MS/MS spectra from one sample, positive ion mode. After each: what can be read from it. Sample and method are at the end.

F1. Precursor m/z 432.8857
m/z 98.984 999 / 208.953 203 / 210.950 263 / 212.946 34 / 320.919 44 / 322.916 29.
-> Reads as inorganic or metal-containing ion. Estimated probability 0.80. tR 77.4 min.

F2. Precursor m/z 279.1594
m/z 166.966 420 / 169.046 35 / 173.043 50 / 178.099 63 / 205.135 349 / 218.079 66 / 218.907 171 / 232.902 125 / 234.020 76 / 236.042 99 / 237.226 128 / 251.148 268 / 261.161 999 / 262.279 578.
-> Ion formula C16H23O4+; adduct and structure open. This scan alone may not settle the call. Some main peaks are unassigned, so the spectrum may be mixed. tR 77.5 min.

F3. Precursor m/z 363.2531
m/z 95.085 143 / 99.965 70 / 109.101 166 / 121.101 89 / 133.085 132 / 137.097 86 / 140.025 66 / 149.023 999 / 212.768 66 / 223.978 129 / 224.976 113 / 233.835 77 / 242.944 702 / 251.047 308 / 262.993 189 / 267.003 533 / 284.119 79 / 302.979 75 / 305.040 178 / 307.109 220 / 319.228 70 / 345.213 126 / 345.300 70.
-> [M+H]+ of C22H34O4; a weak lead is Diheptyl phthalate, CCCCCCCOC(=O)c1ccccc1C(=O)OCCCCCCC or something close to it. tR 77.5 min.

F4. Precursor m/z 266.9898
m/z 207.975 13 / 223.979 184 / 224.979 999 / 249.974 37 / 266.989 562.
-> Reads as inorganic or metal-containing ion. Estimated probability 0.80. tR 77.6 min.

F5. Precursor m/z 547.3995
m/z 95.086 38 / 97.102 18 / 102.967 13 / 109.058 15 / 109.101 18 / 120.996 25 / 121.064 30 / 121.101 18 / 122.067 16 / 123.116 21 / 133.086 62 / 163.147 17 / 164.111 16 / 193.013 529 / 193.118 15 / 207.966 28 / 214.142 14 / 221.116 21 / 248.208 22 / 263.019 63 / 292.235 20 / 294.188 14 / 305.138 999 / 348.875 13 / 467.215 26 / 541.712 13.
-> C33H55O6+; most likely C33H54O6 as [M+H]+. No structure assigned. Estimated probability 0.97. tR 77.8 min.
Structure candidates for C33H54O6 [M+H]+, most likely first: Tris(2-ethylhexyl)trimellitate, CCCCC(CC)COC(=O)c1ccc(C(=O)OCC(CC)CCCC)c(C(=O)OCC(CC)CCCC)c1, p=25% | trioctyl benzene-1,2,4-tricarboxylate, CCCCCCCCOC(=O)c1ccc(C(=O)OCCCCCCCC)c(C(=O)OCCCCCCCC)c1, p=19% | tris(6-methylheptyl) benzene-1,2,4-tricarboxylate, CC(C)CCCCCOC(=O)c1ccc(C(=O)OCCCCCC(C)C)c(C(=O)OCCCCCC(C)C)c1, p=5% | not listed, p=51%
Annotated peaks: 193.013: C9H5O5+ | 305.138: C17H21O5+

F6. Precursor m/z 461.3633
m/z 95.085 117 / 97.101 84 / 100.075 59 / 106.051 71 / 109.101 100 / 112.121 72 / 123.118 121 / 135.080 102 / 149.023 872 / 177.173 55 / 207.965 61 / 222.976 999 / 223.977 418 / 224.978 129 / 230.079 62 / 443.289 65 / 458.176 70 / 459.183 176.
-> By mass alone: 135.080 C9H11O+, 123.118 C9H15+, 109.101 C8H13+, 97.101 C7H13+, 95.085 C7H11+. tR 77.9 min.

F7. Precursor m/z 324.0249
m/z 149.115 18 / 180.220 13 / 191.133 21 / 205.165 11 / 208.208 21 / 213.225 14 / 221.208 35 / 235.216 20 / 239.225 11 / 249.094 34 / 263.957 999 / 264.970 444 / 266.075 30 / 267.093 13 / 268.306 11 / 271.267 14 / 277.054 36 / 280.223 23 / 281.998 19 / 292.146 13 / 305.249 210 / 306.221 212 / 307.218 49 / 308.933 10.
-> Reads as inorganic or metal-containing ion. Estimated probability 0.80. tR 78.0 min.

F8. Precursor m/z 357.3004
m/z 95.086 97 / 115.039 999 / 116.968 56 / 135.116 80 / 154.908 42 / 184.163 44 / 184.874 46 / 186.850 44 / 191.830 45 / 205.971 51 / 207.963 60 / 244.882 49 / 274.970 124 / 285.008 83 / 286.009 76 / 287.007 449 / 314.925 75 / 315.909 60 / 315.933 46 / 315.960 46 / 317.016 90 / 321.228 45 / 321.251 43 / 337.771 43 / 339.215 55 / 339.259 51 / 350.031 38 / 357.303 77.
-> C21H41O4+; most likely C21H40O4 as [M+H]+. No structure assigned. Estimated probability 0.73. tR 78.1 min.
Annotated peaks: 95.086: C7H11+ | 115.039: C5H7O3+ | 135.116: C10H15+ | 357.303: precursor

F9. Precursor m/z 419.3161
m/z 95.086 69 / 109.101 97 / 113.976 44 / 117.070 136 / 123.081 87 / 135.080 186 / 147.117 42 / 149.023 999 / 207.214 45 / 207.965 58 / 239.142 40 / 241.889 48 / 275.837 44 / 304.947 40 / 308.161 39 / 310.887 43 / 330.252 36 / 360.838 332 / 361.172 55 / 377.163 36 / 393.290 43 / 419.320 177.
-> C26H43O4+; most likely C26H42O4 as [M+H]+. No structure assigned. Class: Benzene and substituted derivatives. Estimated probability 0.85. tR 78.3 min.
Structure candidates for C26H42O4 [M+H]+, most likely first: Diisononyl phthalate, CC(C)CCCCCCOC(=O)c1ccccc1C(=O)OCCCCCCC(C)C, p=30% | Dinonyl phthalate, CCCCCCCCCOC(=O)c1ccccc1C(=O)OCCCCCCCCC, p=3% | Octyl decyl phthalate, CCCCCCCCCCOC(=O)c1ccccc1C(=O)OCCCCCCCC, p=3% | not listed, p=64%
Annotated peaks: 95.086: C7H11+ | 109.101: C8H13+ | 117.070: C9H9+ | 123.081: C8H11O+ | 135.080: C9H11O+ | 147.117: C11H15+ | 149.023: C8H5O3+ | 419.320: precursor

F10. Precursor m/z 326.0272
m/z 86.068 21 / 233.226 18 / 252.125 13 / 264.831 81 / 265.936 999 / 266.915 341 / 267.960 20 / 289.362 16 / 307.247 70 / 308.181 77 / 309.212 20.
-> Reads as inorganic or metal-containing ion. This scan alone may not settle the call. Estimated probability 0.78. tR 78.4 min.

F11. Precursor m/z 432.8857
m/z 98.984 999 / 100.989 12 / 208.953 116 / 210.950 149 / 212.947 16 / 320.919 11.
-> Reads as inorganic or metal-containing ion. Estimated probability 0.80. tR 78.4 min.

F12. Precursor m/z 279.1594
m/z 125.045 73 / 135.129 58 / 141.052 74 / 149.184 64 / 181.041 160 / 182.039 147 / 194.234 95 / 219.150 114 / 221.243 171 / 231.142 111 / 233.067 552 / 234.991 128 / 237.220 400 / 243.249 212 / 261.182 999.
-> Ion formula C16H23O4+; adduct and structure open. This scan alone may not settle the call. Some main peaks are unassigned, so the spectrum may be mixed. tR 78.6 min.

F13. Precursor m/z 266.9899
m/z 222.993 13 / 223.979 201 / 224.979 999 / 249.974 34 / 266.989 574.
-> Reads as inorganic or metal-containing ion. Estimated probability 0.80. tR 78.6 min.

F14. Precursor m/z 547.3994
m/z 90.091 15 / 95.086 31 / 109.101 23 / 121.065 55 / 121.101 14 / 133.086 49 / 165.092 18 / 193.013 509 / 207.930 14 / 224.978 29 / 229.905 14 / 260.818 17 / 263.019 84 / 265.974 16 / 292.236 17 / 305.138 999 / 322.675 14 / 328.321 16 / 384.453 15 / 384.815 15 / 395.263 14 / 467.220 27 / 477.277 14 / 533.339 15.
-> C33H55O6+; most likely C33H54O6 as [M+H]+. No structure assigned. Estimated probability 0.97. tR 78.8 min.
Structure candidates for C33H54O6 [M+H]+, most likely first: Tris(2-ethylhexyl)trimellitate, CCCCC(CC)COC(=O)c1ccc(C(=O)OCC(CC)CCCC)c(C(=O)OCC(CC)CCCC)c1, p=25% | trioctyl benzene-1,2,4-tricarboxylate, CCCCCCCCOC(=O)c1ccc(C(=O)OCCCCCCCC)c(C(=O)OCCCCCCCC)c1, p=19% | tris(6-methylheptyl) benzene-1,2,4-tricarboxylate, CC(C)CCCCCOC(=O)c1ccc(C(=O)OCCCCCC(C)C)c(C(=O)OCCCCCC(C)C)c1, p=5% | not listed, p=51%
Annotated peaks: 121.065: C8H9O+ | 193.013: C9H5O5+ | 305.138: C17H21O5+

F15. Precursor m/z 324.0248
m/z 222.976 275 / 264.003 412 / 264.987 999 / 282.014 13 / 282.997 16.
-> Ranked ion formulas (unconfirmed): C8H16KNO8P+ 0.46. Losses from the precursor: C2H4O2 to 264.003. tR 78.9 min.

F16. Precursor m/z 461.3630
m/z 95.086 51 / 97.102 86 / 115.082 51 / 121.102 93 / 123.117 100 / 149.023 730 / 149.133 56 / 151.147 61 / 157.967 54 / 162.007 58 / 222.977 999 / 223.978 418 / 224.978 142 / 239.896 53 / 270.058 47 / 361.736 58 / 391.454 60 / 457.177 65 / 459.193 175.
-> Best ion formula, uncertain: C29H49O4+. This scan alone may not settle the call. tR 79.0 min.

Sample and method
Species: Homo sapiens
Acquired on: LTQ Orbitrap Velos
Preparation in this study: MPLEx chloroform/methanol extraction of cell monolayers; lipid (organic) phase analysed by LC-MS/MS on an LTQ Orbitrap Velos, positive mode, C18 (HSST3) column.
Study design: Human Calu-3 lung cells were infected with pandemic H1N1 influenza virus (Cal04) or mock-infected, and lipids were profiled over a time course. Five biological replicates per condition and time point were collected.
Treatment: mock infection
Strain: Calu-3
Extract: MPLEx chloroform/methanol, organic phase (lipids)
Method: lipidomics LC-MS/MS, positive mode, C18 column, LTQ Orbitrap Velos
Material: cultured lung cells, lipid extract
Time: 7 h
Dataset: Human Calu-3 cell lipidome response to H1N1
Keywords: omics, lipidomics, H7N9
MassIVE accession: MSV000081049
